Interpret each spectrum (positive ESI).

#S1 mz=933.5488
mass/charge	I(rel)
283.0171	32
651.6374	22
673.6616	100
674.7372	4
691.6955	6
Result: Ion formula probably C49H83NaO13P+. Some main peaks are unassigned, so the spectrum may be mixed. Observed at 44.9 min.

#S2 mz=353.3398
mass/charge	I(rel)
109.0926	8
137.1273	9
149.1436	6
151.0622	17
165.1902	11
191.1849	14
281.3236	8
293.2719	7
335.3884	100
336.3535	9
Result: Composition C23H45O2+; not identified further. A better scan would help confirm this. Some main peaks are unassigned, so the spectrum may be mixed. Observed at 26.0 min.

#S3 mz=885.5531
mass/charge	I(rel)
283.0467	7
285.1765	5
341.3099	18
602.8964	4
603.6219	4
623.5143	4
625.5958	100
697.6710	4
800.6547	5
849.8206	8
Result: Ion formula probably C47H82O13P+. This ion alone may not settle the call. Observed at 45.9 min.

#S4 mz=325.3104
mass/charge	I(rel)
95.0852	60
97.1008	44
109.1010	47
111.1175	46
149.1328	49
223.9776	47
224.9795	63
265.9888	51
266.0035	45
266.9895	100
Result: Ion formula probably C21H41O2+. Observed at 39.7 min.

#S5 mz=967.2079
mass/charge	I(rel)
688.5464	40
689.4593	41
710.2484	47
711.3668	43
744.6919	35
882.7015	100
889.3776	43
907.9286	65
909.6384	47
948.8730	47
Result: Ion formula probably C30H50N8O20P3S+. This ion alone may not settle the call. Some main peaks are unassigned, so the spectrum may be mixed. Observed at 25.4 min.

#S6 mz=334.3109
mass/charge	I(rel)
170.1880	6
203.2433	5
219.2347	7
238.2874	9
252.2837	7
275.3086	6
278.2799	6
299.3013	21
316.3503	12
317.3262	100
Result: Ion formula probably C22H40NO+. Some main peaks are unassigned, so the spectrum may be mixed. Observed at 28.5 min.

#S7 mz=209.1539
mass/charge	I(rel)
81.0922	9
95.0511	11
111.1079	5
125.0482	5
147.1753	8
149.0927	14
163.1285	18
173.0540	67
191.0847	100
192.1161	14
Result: Composition C13H21O2+; not identified further. A better scan would help confirm this. Some main peaks are unassigned, so the spectrum may be mixed. Observed at 27.7 min.

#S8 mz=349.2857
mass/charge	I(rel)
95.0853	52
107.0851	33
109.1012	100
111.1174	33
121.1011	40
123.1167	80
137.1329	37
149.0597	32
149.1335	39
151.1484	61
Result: Ranked ion formulas (unconfirmed): C21H37N2O2+ 0.83. Top candidate: [M+H]+ of C21H36N2O2. Assuming C21H37N2O2+: peaks explained: 151.1484 C11H19+, 149.1335 C11H17+, 149.0597 C9H9O2+, 137.1329 C10H17+, 123.1167 C9H15+, 121.1011 C9H13+, 111.1174 C8H15+, 109.1012 C8H13+, 107.0851 C8H11+, 95.0853 C7H11+. Observed at 18.4 min.

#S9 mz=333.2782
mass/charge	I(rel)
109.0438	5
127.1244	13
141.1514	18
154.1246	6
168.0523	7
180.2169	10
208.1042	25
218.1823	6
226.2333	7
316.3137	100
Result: Ion formula probably C20H38NaO2+. This ion alone may not settle the call. Some main peaks are unassigned, so the spectrum may be mixed. Observed at 25.1 min.

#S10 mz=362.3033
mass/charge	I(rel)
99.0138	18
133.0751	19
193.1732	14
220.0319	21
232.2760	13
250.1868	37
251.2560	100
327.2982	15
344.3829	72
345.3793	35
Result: Composition C21H41NNaO2+; not identified further. This ion alone may not settle the call. Observed at 27.9 min.

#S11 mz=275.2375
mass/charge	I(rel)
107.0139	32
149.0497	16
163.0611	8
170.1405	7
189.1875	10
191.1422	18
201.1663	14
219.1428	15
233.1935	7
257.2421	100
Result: Composition C19H31O+; not identified further. A better scan would help confirm this. Some main peaks are unassigned, so the spectrum may be mixed. Observed at 30.4 min.

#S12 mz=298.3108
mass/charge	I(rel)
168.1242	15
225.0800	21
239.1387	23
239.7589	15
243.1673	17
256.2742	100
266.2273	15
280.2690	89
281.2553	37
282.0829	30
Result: Ion formula probably C19H40NO+. Some main peaks are unassigned, so the spectrum may be mixed. Observed at 27.1 min.

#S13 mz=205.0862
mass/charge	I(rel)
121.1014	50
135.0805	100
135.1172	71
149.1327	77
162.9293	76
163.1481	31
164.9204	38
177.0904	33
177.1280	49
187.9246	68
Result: Ion formula probably C12H13O3+. The call may need more than this one scan. Observed at 21.5 min.

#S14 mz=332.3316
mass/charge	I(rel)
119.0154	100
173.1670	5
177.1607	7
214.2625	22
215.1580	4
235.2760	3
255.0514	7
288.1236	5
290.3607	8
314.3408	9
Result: Composition C23H42N+; not identified further. A better scan would help confirm this. Some main peaks are unassigned, so the spectrum may be mixed. Observed at 18.0 min.

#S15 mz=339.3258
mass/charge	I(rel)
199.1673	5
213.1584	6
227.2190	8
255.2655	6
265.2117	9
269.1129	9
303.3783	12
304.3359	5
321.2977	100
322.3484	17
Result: Composition C22H43O2+; not identified further. A better scan would help confirm this. Some main peaks are unassigned, so the spectrum may be mixed. Observed at 44.5 min.

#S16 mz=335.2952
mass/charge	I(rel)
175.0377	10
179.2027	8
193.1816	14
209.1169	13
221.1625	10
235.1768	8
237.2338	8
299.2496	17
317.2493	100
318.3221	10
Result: Composition C22H39O2+; not identified further. A better scan would help confirm this. Some main peaks are unassigned, so the spectrum may be mixed. Observed at 20.6 min.

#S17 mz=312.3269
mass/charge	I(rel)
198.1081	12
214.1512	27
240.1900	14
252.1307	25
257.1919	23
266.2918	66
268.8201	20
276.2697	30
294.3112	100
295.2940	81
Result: Ion formula probably C20H42NO+. Some main peaks are unassigned, so the spectrum may be mixed. Observed at 36.3 min.

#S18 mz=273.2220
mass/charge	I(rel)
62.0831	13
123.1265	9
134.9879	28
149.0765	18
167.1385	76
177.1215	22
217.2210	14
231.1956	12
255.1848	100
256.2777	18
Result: Composition C19H29O+; not identified further. A better scan would help confirm this. Some main peaks are unassigned, so the spectrum may be mixed. Observed at 17.3 min.

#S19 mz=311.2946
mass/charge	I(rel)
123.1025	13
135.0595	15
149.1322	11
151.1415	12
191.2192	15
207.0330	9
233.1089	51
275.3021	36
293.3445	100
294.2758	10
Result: Ion formula probably C20H39O2+. Some main peaks are unassigned, so the spectrum may be mixed. Observed at 24.0 min.

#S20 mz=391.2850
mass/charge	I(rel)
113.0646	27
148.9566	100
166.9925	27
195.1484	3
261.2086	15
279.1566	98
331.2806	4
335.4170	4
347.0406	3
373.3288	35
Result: Ion formula probably C24H39O4+. Some main peaks are unassigned, so the spectrum may be mixed. Observed at 29.4 min.

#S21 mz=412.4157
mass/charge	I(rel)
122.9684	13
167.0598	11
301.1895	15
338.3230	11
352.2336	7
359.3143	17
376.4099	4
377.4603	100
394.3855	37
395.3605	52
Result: Ion formula probably C26H54NO2+. Some main peaks are unassigned, so the spectrum may be mixed. Observed at 45.7 min.

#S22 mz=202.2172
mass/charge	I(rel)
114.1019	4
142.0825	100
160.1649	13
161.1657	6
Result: Ion formula probably C12H28NO+. Some main peaks are unassigned, so the spectrum may be mixed. Observed at 27.5 min.

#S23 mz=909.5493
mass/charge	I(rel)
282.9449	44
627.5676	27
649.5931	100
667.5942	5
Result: C47H83NaO13P+; most likely C47H83O13P as [M+Na]+. No structure assigned. A better scan would help confirm this. Estimated probability 0.75. Observed at 46.5 min.
Peak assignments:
- 627.5676 C40H76NaO3+

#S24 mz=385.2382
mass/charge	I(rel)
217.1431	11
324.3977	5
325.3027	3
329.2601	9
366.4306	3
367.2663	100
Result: Composition C24H33O4+; not identified further. A better scan would help confirm this. Some main peaks are unassigned, so the spectrum may be mixed. Observed at 32.6 min.

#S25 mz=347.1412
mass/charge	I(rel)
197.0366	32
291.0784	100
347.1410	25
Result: Ranked ion formulas (unconfirmed): C19H24O4P+ 0.71; C20H24ClO3+ 0.25. Top candidate: [M+H]+ of C19H23O4P. Assuming C19H24O4P+: main product ions: 291.0784 C15H16O4P+, 197.0366 C9H10O3P+. Mass differences fit C4H8 to 291.0784. Observed at 31.4 min.

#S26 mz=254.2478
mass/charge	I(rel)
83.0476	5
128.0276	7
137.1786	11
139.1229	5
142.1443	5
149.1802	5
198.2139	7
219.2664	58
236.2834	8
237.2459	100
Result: Ion formula probably C16H32NO+. Estimated probability 0.61. Observed at 37.6 min.

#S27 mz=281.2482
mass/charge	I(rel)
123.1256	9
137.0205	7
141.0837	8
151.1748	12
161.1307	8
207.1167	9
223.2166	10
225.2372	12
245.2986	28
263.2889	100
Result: Composition C18H33O2+; not identified further. A better scan would help confirm this. Some main peaks are unassigned, so the spectrum may be mixed. Observed at 19.4 min.

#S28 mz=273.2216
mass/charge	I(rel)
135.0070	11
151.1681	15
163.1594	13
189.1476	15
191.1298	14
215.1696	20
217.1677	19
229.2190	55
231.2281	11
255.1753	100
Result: Ion formula probably C19H29O+. This ion alone may not settle the call. Some main peaks are unassigned, so the spectrum may be mixed. Observed at 21.2 min.

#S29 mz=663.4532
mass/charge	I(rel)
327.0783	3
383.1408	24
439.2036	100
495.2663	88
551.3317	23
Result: Likely Tris(2,4-di-tert-butylphenyl)phosphate, CC(C)(C)c1ccc(OP(=O)(Oc2ccc(C(C)(C)C)cc2C(C)(C)C)Oc2ccc(C(C)(C)C)cc2C(C)(C)C)c(C(C)(C)C)c1 or a close isomer (C42H63O4P, [M+H]+). Class: Organic phosphoric acids and derivatives. Estimated probability 0.83. Observed at 32.7 min.
Peak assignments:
- 383.1408 C22H24O4P+
- 439.2036 C26H32O4P+
- 495.2663 C30H40O4P+
- 551.3317 C34H48O4P+
Possible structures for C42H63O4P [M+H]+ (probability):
- Tris(2,4-di-tert-butylphenyl)phosphate, CC(C)(C)c1ccc(OP(=O)(Oc2ccc(C(C)(C)C)cc2C(C)(C)C)Oc2ccc(C(C)(C)C)cc2C(C)(C)C)c(C(C)(C)C)c1: 43%
- tris(3,5-ditert-butylphenyl) phosphate, CC(C)(C)c1cc(OP(=O)(Oc2cc(C(C)(C)C)cc(C(C)(C)C)c2)Oc2cc(C(C)(C)C)cc(C(C)(C)C)c2)cc(C(C)(C)C)c1: 3%
- other: 54%

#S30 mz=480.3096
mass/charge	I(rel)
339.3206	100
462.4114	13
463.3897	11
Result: Composition C23H47NO7P+; not identified further. A better scan would help confirm this. Observed at 19.5 min.

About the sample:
Source: Homo sapiens
Mass spectrometer: LTQ Orbitrap Velos
Study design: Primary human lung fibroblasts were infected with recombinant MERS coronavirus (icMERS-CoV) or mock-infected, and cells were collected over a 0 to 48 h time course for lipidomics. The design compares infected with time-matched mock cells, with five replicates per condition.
Treatment: mock infection (no virus)
Material: primary lung fibroblasts
Time: 12 h
Method: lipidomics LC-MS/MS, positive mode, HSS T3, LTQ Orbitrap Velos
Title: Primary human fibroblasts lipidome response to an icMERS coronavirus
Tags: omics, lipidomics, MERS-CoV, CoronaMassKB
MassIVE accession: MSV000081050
